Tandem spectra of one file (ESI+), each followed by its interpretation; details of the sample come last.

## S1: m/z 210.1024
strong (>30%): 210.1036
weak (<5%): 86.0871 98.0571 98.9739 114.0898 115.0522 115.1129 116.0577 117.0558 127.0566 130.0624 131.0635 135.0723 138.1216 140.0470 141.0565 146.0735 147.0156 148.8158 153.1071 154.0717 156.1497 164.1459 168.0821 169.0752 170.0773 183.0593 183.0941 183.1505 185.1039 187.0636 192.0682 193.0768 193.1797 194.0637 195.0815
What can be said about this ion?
The ion is C13H12N3+. This scan alone may not settle the call. Eluted at 3.2 min.

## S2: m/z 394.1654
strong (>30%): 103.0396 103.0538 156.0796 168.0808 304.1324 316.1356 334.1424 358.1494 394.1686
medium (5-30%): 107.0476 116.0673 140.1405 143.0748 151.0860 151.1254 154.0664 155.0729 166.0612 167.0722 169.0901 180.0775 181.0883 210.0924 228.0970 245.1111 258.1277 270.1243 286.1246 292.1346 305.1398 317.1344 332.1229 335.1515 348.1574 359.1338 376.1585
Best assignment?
Ranked ion formulas (unconfirmed): C15H28N3O7S+ (score 0.21, explains 85%). Mass differences fit C2H4O2 to 334.1424. By mass alone: 154.0664 C11H8N+, 103.0538 C8H7+, 103.0396 C4H7O3+. Eluted at 3.2 min.

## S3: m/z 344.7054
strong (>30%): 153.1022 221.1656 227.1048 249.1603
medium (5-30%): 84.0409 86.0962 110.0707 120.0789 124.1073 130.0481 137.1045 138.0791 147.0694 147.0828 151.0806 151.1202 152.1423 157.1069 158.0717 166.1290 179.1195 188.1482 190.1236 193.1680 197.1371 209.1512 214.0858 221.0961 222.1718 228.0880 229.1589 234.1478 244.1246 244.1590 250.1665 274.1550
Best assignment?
By mass alone: 110.0707 C5H8N3+, 86.0962 C5H12N+. Eluted at 3.2 min.

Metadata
Organism: Escherichia coli
Acquired on: maXis 4G
Preparation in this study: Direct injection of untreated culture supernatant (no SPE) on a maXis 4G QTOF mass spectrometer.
Run details: setting: American Gut bloom isolates; material: culture supernatant; extract: untreated, no SPE; method: direct injection, maXis 4G
Data set: AMG Bloom Attack untreated supernatant
Tags: bloom, bacteria, cultures
